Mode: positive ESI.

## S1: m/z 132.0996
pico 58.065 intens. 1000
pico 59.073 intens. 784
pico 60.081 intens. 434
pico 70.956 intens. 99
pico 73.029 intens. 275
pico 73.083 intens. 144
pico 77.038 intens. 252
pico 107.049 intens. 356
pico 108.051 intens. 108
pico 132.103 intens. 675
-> Small ions: 60.081 C3H10N+, 58.065 C3H8N+. Eluted at 0.1 min.

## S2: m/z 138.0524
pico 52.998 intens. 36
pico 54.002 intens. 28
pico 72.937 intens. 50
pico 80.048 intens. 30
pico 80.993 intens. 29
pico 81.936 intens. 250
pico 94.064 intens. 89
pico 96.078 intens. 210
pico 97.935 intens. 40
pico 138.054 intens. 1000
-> Best ion formula, uncertain: C7H8NO2+. Eluted at 0.3 min.

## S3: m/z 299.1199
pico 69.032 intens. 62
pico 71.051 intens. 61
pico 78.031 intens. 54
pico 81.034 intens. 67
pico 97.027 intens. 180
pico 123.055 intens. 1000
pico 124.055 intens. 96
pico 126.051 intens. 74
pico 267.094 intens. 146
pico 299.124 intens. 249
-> Likely formula C13H19N2O6 ([M]+, ion C13H19N2O6+). Class: Organooxygen compounds. Estimated probability 0.73. Eluted at 0.3 min.
Candidates for C13H19N2O6 [M]+, with the chance of each: COC1OC(C[n+]2cccc(C(N)=O)c2)C(O)C(O)C1O (in silico) (0.16) | COC1OC(CO)C(O)C(O)C1[n+]1cccc(C(N)=O)c1 (in silico) (0.04) | not listed (0.80)
Peaks: 69.032 = C4H5O+ | 81.034 = C5H5O+ | 97.027 = C5H5O2+ | 123.055 = C6H7N2O+ | 267.094 = C12H15N2O5+ (CH4O lost) | 299.124 = C13H19N2O6+ (precursor)

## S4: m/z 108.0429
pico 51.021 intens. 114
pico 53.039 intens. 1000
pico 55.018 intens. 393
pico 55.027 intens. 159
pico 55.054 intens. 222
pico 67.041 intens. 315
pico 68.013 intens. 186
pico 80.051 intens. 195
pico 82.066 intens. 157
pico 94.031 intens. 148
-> Composition C6H6NO+; not identified further. This scan alone may not settle the call. Estimated probability 0.98. Eluted at 0.4 min.
Peaks: 51.021 = C4H3+ (C2H3NO lost) | 53.039 = C4H5+ (C2HNO lost) | 55.018 = C3H3O+ (C3H3N lost) | 68.013 = C3H2NO+ (C3H4 lost) | 80.051 = C5H6N+ (CO lost)

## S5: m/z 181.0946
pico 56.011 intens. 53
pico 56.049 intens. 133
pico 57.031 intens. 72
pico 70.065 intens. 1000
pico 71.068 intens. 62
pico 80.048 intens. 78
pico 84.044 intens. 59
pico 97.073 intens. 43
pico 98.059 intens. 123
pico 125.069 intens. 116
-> Best ion formula, uncertain: C9H13N2O2+. Estimated probability 0.66. Eluted at 0.4 min.
Peaks: 56.011 = C2H2NO+ | 56.049 = C3H6N+ | 70.065 = C4H8N+ | 84.044 = C4H6NO+ (C5H7NO lost) | 98.059 = C5H8NO+ (C4H5NO lost) | 125.069 = C6H9N2O+ (C3H4O lost)

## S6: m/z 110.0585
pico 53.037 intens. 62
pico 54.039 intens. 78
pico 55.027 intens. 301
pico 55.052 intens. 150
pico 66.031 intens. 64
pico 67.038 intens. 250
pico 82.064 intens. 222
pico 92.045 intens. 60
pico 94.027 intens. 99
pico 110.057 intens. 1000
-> Mass differences fit CO to 82.064. Eluted at 0.4 min.

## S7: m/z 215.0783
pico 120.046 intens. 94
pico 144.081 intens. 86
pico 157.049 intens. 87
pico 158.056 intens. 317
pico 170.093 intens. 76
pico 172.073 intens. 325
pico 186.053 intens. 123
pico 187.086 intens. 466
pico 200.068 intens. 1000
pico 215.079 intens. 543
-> Best ion formula, uncertain: C12H11N2O2+. This scan alone may not settle the call. Some main peaks are unassigned, so the spectrum may be mixed. Eluted at 0.5 min.

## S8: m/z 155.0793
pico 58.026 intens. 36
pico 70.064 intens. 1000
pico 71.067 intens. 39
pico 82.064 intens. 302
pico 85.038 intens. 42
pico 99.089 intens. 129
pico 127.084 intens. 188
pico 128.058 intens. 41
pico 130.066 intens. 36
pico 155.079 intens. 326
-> [M+H]+ of C7H10N2O2; probably Cyclo-prolylglycine, O=C1NCC(=O)N2CCCC12 or a near isomer. Class: Carboxylic acids and derivatives. Estimated probability 0.89. Eluted at 0.5 min.
Candidates for C7H10N2O2 [M+H]+, with the chance of each: Cyclo-prolylglycine, O=C1NCC(=O)N2CCCC12 (0.89) | not listed (0.11)
Peaks: 70.064 = C4H8N+ (C3H3NO2 lost) | 82.064 = C5H8N+ (C2H3NO2 lost) | 85.038 = C3H5N2O+ (C4H6O lost) | 155.079 = C7H11N2O2+ (precursor)

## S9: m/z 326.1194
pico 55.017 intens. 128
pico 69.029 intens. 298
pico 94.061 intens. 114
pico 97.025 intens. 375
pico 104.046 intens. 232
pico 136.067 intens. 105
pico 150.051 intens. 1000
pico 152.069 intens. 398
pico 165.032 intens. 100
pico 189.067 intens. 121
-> Best ion formula, uncertain: C15H20NO7+. This scan alone may not settle the call. Estimated probability 0.87. Eluted at 0.6 min.
Peaks: 55.017 = C3H3O+ | 152.069 = C8H10NO2+

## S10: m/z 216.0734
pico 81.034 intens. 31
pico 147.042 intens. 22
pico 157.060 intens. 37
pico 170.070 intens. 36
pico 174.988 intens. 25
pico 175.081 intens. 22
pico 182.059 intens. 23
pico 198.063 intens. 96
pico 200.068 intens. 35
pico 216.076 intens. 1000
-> Best ion formula, uncertain: C9H11N3NaO2+. Eluted at 0.6 min.

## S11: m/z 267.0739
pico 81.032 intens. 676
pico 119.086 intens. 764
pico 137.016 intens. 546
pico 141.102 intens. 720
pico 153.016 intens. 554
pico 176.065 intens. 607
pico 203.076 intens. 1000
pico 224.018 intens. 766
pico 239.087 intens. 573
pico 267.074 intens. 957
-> Best ion formula, uncertain: C10H16N2NaO3S+. This scan alone may not settle the call. Eluted at 0.7 min.

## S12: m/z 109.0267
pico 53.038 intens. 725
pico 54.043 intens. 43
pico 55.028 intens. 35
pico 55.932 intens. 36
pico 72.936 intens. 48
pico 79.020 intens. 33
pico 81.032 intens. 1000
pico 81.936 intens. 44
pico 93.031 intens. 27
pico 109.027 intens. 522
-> Likely formula C6H4O2 ([M+H]+, ion C6H5O2+). Estimated probability 0.77. Eluted at 0.7 min.
Peaks: 53.038 = C4H5+ (C2O2 lost) | 81.032 = C5H5O+ (CO lost) | 109.027 = C6H5O2+ (precursor)

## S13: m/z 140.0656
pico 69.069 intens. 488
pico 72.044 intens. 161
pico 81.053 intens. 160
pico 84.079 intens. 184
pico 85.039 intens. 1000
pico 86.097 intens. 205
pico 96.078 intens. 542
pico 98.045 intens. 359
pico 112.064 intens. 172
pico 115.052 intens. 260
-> Small ions: 84.079 C5H10N+, 72.044 C3H6NO+, 69.069 C5H9+. Eluted at 0.7 min.

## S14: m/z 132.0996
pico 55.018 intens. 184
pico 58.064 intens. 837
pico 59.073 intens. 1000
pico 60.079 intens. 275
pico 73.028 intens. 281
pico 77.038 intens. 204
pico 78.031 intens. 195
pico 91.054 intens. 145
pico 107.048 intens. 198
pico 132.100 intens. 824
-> Small ions: 60.079 C3H10N+, 58.064 C3H8N+. Eluted at 0.7 min.

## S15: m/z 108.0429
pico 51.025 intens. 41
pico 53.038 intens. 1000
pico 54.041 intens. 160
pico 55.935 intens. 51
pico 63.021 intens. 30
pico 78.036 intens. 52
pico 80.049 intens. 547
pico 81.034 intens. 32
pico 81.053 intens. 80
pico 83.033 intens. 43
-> Composition C6H6NO+; not identified further. This scan alone may not settle the call. Estimated probability 0.98. Eluted at 0.8 min.
Peaks: 53.038 = C4H5+ (C2HNO lost) | 80.049 = C5H6N+ (CO lost)

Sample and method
Source: Antarctic bacteria
Instrument: Agilent QTOF
Preparation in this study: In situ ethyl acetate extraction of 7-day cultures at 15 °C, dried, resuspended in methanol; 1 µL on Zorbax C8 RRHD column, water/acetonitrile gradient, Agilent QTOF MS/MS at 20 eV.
Sample metadata: medium: SBD; treatment: sodium nitroprusside (SNP)
Title: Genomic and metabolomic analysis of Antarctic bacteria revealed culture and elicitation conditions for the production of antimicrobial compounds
Keywords: Metabolome, Antarctic, Bacteria
